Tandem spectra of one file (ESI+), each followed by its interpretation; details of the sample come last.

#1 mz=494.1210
84.0445:41[C4H6NO+] 130.0505:13[C5H8NO3+] 189.0544:14[C11H9O3+] 204.0654:10[C11H10NO3+] 216.0655:75 217.0701:10 219.0115:22[C11H7O3S+] 235.0395:16 244.0426:62[C13H10NO2S+] 245.0270:58[C13H9O3S+] 262.0537:37 273.0205:13[C14H9O4S+] 347.0689:100[C16H15N2O5S+] 348.0723:21 365.0814:60 366.0818:21 419.0900:34[C19H19N2O7S+] 494.1212:29[C21H24N3O9S+ precursor]
Interpretation: Ion C21H24N3O9S+, likely [M+H]+ of C21H23N3O9S; structure open. Likely class: Carboxylic acids and derivatives. Retention 7.0 min.
Ranked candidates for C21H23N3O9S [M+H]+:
50% CC1=C(SCC(NC(=O)CCC(N)C(=O)O)C(=O)NCC(=O)O)C(=O)c2c(O)cccc2C1=O
50% other

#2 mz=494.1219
84.0437:18[C4H6NO+] 130.0512:9 189.0567:9 204.0665:12 216.0668:26[C15H8N2+•] 217.0313:10[C12H9O2S+] 219.0106:17[C11H7O3S+] 228.0682:14[C10H14NO3S+] 244.0425:50[C13H10NO2S+] 245.0272:57 246.0331:14 255.0090:12 262.0517:36[C13H12NO3S+] 347.0680:100[C16H15N2O5S+] 348.0570:22 365.0774:31 419.0889:19[C19H19N2O7S+] 494.1247:35[C21H24N3O9S+ precursor]
Interpretation: Ion C21H24N3O9S+, likely [M+H]+ of C21H23N3O9S; structure open. Likely class: Carboxylic acids and derivatives. Retention 6.7 min.
Ranked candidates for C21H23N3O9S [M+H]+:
50% CC1=C(SCC(NC(=O)CCC(N)C(=O)O)C(=O)NCC(=O)O)C(=O)c2c(O)cccc2C1=O
50% other

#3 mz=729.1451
123.0434:35[C7H7O2+] 127.0384:27[C6H7O3+] 139.0376:27 151.0391:7[C8H7O3+] 153.0185:100[C7H5O4+] 153.0533:7 154.0222:12 163.0375:10 245.0421:10 247.0625:32 270.0524:9 271.0644:20 287.0598:15 289.0679:13 409.0941:9 419.0835:7 559.1274:10 578.1119:7
Interpretation: Ion C37H29O16+, likely [M+H]+ of C37H28O16; structure open. Retention 6.9 min.

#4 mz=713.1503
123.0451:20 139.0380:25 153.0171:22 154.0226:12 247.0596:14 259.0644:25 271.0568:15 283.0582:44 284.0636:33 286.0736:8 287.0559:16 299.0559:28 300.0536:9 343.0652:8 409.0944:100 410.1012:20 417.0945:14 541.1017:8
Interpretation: Ion C37H29O15+, likely [M+H]+ of C37H28O15; structure open. Retention 6.7 min.

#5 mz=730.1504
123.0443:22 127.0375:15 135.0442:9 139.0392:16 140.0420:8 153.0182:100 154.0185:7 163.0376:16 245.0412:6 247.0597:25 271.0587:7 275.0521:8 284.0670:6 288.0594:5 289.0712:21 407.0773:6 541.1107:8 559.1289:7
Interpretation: Ion formula probably C34H33O16S+. The selected precursor is its M+1 isotope peak. Retention 6.9 min.

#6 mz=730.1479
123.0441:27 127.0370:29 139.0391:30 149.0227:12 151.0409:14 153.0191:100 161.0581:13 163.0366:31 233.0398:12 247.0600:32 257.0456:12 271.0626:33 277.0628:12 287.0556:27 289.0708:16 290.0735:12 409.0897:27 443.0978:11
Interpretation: Ion formula probably C37H29O16+. The selected precursor is its M+1 isotope peak. Retention 6.9 min.

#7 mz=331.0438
57.0342:11 101.0381:6[C8H5+] 125.0207:7 137.0223:9[C7H5O3+] 143.0290:6 151.0366:4 153.0216:9 179.0334:100[C9H7O4+] 261.0501:7
Interpretation: Ion formula probably C16H11O8+. Retention 6.7 min.
Ranked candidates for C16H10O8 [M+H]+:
20% (7-hydroxy-2-oxochromen-3-yl) 3,4,5-trihydroxybenzoate, O=C(Oc1cc2ccc(O)cc2oc1=O)c1cc(O)c(O)c(O)c1
4% O=C1C=C(O)C(=C2C(=O)C(c3c(O)cc(O)cc3O)=C2O)C(O)=C1
76% other

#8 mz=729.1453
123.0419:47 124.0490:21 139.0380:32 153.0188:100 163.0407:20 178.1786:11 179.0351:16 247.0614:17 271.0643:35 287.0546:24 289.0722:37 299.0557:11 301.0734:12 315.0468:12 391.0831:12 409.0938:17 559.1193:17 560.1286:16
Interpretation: Ion formula probably C37H29O16+. A better scan would help confirm this. Retention 6.8 min.

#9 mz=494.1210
84.0440:35[C4H6NO+] 130.0497:16[C5H8NO3+] 189.0552:14[C11H9O3+] 204.0647:22[C11H10NO3+] 216.0653:82 217.0308:13 219.0137:24[C7H7O8+] 228.0661:11 235.0415:14[C12H11O3S+] 244.0428:64[C13H10NO2S+] 245.0263:72[C13H9O3S+] 262.0529:33[C13H12NO3S+] 347.0705:100[C16H15N2O5S+] 348.0728:17 365.0798:91[C16H17N2O6S+] 366.0824:11 419.0907:37[C19H19N2O7S+] 494.1233:51[C21H24N3O9S+ precursor]
Interpretation: Ion C21H24N3O9S+, likely [M+H]+ of C21H23N3O9S; structure open. Likely class: Carboxylic acids and derivatives. Retention 7.0 min.
Ranked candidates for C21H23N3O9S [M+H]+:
50% CC1=C(SCC(NC(=O)CCC(N)C(=O)O)C(=O)NCC(=O)O)C(=O)c2c(O)cccc2C1=O
50% other

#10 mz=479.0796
73.0287:7[C3H5O2+] 74.0174:5 101.0251:5 159.0301:6 165.0226:6 185.0380:5 199.0693:7 203.0632:7 207.0664:6 245.0316:7 303.0497:100[C15H11O7+] 304.0560:14 305.0607:8 308.0741:7 317.0923:8 327.0831:7 427.0973:14 443.1317:6
Interpretation: [M+H]+ of C21H18O13; probably Quercetin-3-O-glucuronide, O=C(O)C1OC(Oc2c(-c3ccc(O)c(O)c3)oc3cc(O)cc(O)c3c2=O)C(O)C(O)C1O or a near isomer. Likely class: Flavonoids. Retention 7.1 min.
Ranked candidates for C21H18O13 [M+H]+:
17% Quercetin-3-O-glucuronide, O=C(O)C1OC(Oc2c(-c3ccc(O)c(O)c3)oc3cc(O)cc(O)c3c2=O)C(O)C(O)C1O
83% other

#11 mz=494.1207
84.0454:17 130.0486:8 191.0156:9[C10H7O2S+] 204.0668:10 216.0647:31 219.0105:21[C11H7O3S+] 244.0425:61[C13H10NO2S+] 245.0277:57[C9H9O8+] 246.0363:9 262.0528:38[C13H12NO3S+] 263.0557:8 273.0237:14[C10H9O9+] 347.0712:100[C19H13N3O2S+•] 348.0719:18 365.0809:26[C16H17N2O6S+] 419.0928:17[C18H17N3O9+•] 420.1006:8[C18H18N3O9+] 494.1280:23
Interpretation: Ion C21H24N3O9S+, likely [M+H]+ of C21H23N3O9S; structure open. Likely class: Carboxylic acids and derivatives. Retention 6.9 min.
Ranked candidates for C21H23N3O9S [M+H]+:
50% CC1=C(SCC(NC(=O)CCC(N)C(=O)O)C(=O)NCC(=O)O)C(=O)c2c(O)cccc2C1=O
50% other

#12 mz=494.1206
84.0439:25[C4H6NO+] 130.0514:9 145.0608:7[C5H9N2O3+] 210.0556:7 216.0640:24 217.0319:6[C12H9O2S+] 219.0127:8[C7H7O8+] 221.0261:6[C11H9O3S+] 228.0656:10 244.0417:41 245.0271:60[C13H9O3S+] 262.0519:12[C13H12NO3S+] 273.0156:7[C9H9N2O6S+] 347.0703:100[C16H15N2O5S+] 348.0795:17[C19H14N3O2S+] 365.0810:22[C16H17N2O6S+] 419.0887:12[C19H19N2O7S+] 494.1234:27[C21H24N3O9S+ precursor]
Interpretation: Ion C21H24N3O9S+, likely [M+H]+ of C21H23N3O9S; structure open. Likely class: Carboxylic acids and derivatives. Retention 6.9 min.
Ranked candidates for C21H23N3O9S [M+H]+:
50% CC1=C(SCC(NC(=O)CCC(N)C(=O)O)C(=O)NCC(=O)O)C(=O)c2c(O)cccc2C1=O
50% other

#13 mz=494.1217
84.0436:22[C4H6NO+] 204.0644:9[C11H10NO3+] 210.0571:13[C10H12NO2S+] 216.0658:28 217.0337:13[C8H9O7+] 219.0099:15[C11H7O3S+] 228.0675:8 244.0424:59[C13H10NO2S+] 245.0267:55[C13H9O3S+] 247.0350:9[C11H7N2O5+] 262.0528:42[C13H12NO3S+] 263.0547:9 273.0243:9[C10H9O9+] 347.0694:100[C16H15N2O5S+] 348.0696:19 365.0800:23[C16H17N2O6S+] 419.0884:19[C19H19N2O7S+] 494.1212:33[C21H24N3O9S+ precursor]
Interpretation: Ion C21H24N3O9S+, likely [M+H]+ of C21H23N3O9S; structure open. Likely class: Carboxylic acids and derivatives. Retention 6.9 min.
Ranked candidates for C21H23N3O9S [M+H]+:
50% CC1=C(SCC(NC(=O)CCC(N)C(=O)O)C(=O)NCC(=O)O)C(=O)c2c(O)cccc2C1=O
50% other

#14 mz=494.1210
84.0443:22[C4H6NO+] 153.0667:12 189.0554:11[C11H9O3+] 204.0658:10[C11H10NO3+] 216.0652:69 217.0706:15 219.0088:10 228.0626:8 229.0752:11[C16H9N2+] 244.0424:43[C13H10NO2S+] 245.0272:73 262.0530:35[C13H12NO3S+] 347.0704:100[C16H15N2O5S+] 348.0675:11[C20H14NO3S+] 365.0793:54[C16H17N2O6S+] 366.0835:13 419.0894:22[C19H19N2O7S+] 494.1226:36[C21H24N3O9S+ precursor]
Interpretation: Ion C21H24N3O9S+, likely [M+H]+ of C21H23N3O9S; structure open. Likely class: Carboxylic acids and derivatives. Retention 7.0 min.
Ranked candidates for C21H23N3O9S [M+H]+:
50% CC1=C(SCC(NC(=O)CCC(N)C(=O)O)C(=O)NCC(=O)O)C(=O)c2c(O)cccc2C1=O
50% other

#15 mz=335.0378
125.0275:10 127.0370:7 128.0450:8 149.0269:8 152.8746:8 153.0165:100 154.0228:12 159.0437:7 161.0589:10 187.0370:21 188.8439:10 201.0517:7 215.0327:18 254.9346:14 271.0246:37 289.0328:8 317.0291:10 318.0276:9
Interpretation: The ion is C15H11O9+. A better scan would help confirm this. Some main peaks are unassigned, so the spectrum may be mixed. Retention 6.7 min.

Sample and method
Source: Nepenthes x ventrata
Acquired on: Bruker Daltonics maXis series
Study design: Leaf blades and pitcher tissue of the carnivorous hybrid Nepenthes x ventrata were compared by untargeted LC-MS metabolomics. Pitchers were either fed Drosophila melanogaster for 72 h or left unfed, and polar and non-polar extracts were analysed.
Sample: extract: polar (methanol buffer); material: pitcher tissue; time: 72 h; method: concentrated injection, positive mode; treatment: untreated (no prey)
Dataset: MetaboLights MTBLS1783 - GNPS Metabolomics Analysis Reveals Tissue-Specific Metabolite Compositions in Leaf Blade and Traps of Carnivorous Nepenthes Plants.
